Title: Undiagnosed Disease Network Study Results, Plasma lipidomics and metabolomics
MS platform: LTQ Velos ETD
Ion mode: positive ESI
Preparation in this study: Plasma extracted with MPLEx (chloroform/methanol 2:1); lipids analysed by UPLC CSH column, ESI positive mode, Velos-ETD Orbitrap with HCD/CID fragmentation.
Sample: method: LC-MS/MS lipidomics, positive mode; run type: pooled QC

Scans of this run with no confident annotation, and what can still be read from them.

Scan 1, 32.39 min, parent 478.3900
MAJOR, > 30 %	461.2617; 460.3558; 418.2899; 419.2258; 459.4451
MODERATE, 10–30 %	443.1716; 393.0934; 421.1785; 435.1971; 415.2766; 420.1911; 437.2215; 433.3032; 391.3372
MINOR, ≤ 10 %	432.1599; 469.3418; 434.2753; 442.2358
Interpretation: Ion formula probably C29H52NO4+. This scan alone may not settle the call.

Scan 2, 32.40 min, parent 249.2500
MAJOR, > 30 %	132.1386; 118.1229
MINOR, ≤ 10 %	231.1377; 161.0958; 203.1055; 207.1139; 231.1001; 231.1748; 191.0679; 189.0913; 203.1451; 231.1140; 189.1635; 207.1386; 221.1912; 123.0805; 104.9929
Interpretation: Unknown.

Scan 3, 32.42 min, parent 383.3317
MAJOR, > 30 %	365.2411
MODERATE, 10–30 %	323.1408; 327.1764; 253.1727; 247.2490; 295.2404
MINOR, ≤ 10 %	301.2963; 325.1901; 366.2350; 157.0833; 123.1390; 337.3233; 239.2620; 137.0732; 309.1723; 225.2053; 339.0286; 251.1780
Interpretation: Ion formula probably C27H43O+. This scan alone may not settle the call.

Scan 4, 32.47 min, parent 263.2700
MAJOR, > 30 %	132.1387 [C7H18NO+]
MINOR, ≤ 10 %	104.9925; 146.1544; 245.2279; 245.1542
Interpretation: Ion formula probably C14H35N2O2+. Estimated probability 0.74.

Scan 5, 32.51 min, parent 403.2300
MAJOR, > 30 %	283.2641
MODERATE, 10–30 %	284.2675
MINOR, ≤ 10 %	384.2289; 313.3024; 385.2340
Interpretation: Candidate ion formulas, none certain: C24H35O3S+ (score 0.32, explains 51%).

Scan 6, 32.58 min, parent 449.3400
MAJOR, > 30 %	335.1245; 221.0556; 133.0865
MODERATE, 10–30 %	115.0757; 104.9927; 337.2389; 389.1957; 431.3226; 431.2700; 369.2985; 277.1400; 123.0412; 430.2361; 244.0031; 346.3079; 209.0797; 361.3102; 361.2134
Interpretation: Ion formula probably C26H45N2O4+. This scan alone may not settle the call.

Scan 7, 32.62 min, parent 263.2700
MAJOR, > 30 %	132.1387 [C7H18NO+]
MINOR, ≤ 10 %	104.9925; 146.1544; 245.2269
Interpretation: Ion formula probably C14H35N2O2+. Estimated probability 0.74.

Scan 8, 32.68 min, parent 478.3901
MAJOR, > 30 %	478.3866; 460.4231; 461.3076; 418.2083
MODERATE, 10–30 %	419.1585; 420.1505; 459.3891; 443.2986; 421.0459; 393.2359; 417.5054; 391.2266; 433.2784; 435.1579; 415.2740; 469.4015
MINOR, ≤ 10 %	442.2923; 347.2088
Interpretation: Ion formula probably C29H52NO4+. This scan alone may not settle the call. Some main peaks are unassigned, so the spectrum may be mixed.

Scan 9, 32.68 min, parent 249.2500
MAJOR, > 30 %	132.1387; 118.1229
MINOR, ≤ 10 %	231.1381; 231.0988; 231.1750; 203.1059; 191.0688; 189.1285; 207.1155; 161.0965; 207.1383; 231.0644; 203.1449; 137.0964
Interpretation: No annotation.

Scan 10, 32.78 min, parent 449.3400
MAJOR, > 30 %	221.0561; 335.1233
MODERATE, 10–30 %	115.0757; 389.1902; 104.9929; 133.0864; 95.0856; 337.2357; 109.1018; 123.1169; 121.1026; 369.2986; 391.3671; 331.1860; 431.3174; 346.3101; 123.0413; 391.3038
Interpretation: Ion formula probably C26H45N2O4+. This scan alone may not settle the call.

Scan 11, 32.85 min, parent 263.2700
MAJOR, > 30 %	132.1386 [C7H18NO+]
MINOR, ≤ 10 %	104.9925; 146.1549; 245.2267
Interpretation: Ion formula probably C14H35N2O2+. Estimated probability 0.74.

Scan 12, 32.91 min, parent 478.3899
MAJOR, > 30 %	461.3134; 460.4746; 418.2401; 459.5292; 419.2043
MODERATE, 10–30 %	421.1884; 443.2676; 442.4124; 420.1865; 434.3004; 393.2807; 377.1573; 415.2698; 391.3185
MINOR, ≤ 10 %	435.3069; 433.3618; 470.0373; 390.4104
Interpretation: Ion formula probably C29H52NO4+. Some main peaks are unassigned, so the spectrum may be mixed.

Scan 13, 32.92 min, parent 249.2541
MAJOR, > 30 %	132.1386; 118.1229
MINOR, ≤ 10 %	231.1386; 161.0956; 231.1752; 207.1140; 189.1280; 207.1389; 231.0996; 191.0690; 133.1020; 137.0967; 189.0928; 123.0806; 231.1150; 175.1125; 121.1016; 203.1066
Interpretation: Small ions: 132.1386 C7H18NO+, 118.1229 C6H16NO+.

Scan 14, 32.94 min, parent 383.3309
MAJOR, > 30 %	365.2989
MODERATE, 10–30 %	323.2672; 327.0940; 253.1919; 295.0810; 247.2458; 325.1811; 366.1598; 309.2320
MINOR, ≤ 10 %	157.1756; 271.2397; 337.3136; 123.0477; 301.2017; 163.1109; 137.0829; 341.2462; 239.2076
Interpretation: Ion formula probably C27H43O+. This scan alone may not settle the call.

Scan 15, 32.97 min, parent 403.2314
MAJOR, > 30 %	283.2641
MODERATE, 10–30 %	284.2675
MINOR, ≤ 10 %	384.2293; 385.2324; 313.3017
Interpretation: Ion formula probably C20H35O8+. This scan alone may not settle the call. Estimated probability 0.83.

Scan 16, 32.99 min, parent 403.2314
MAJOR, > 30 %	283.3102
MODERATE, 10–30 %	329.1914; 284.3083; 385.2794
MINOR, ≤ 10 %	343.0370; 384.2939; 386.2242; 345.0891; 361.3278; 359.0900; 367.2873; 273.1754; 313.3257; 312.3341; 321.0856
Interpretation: Ion formula probably C20H35O8+. This scan alone may not settle the call. Some main peaks are unassigned, so the spectrum may be mixed.

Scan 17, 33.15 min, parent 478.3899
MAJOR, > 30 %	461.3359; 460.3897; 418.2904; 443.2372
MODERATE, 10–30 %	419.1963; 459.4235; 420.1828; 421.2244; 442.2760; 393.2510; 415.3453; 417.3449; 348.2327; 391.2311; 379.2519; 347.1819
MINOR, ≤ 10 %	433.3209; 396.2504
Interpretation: Ion formula probably C29H52NO4+. This scan alone may not settle the call. Some main peaks are unassigned, so the spectrum may be mixed.

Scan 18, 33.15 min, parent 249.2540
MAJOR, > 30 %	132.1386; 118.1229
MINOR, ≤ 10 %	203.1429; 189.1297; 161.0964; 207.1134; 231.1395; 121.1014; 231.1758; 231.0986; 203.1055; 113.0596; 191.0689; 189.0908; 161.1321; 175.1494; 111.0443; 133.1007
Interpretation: Small ions: 132.1386 C7H18NO+, 118.1229 C6H16NO+.

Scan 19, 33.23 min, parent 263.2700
MAJOR, > 30 %	132.1387 [C7H18NO+]
MINOR, ≤ 10 %	104.9924; 146.1547; 245.2282
Interpretation: Ion formula probably C14H35N2O2+. Estimated probability 0.74.

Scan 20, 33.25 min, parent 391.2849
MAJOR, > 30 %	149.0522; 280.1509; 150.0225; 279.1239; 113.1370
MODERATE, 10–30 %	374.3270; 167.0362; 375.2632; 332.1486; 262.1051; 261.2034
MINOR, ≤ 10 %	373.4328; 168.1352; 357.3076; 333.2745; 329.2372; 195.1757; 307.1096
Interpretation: Ion formula probably C24H39O4+. Some main peaks are unassigned, so the spectrum may be mixed.

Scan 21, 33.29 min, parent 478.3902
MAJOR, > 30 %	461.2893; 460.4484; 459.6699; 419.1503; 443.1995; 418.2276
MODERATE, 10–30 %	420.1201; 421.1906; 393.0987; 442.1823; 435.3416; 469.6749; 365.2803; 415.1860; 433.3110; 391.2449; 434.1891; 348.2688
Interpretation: Ion formula probably C29H52NO4+. Some main peaks are unassigned, so the spectrum may be mixed.

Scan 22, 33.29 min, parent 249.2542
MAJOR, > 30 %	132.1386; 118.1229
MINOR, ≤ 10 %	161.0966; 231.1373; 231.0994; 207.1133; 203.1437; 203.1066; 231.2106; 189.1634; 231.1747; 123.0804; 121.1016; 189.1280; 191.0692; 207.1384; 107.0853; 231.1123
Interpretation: Small ions: 132.1386 C7H18NO+, 118.1229 C6H16NO+.

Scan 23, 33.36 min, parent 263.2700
MAJOR, > 30 %	132.1386 [C7H18NO+]
MINOR, ≤ 10 %	104.9924; 146.1546
Interpretation: Ion formula probably C14H35N2O2+. Estimated probability 0.74.

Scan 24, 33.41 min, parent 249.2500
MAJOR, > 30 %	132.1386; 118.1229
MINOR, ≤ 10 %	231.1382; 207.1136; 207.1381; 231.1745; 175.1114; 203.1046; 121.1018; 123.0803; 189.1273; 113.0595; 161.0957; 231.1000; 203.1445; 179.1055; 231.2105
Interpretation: No confident match or formula.

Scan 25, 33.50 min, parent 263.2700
MAJOR, > 30 %	132.1387 [C7H18NO+]
MINOR, ≤ 10 %	104.9924; 146.1546; 245.2269; 245.1539
Interpretation: Ion formula probably C14H35N2O2+. Estimated probability 0.74.
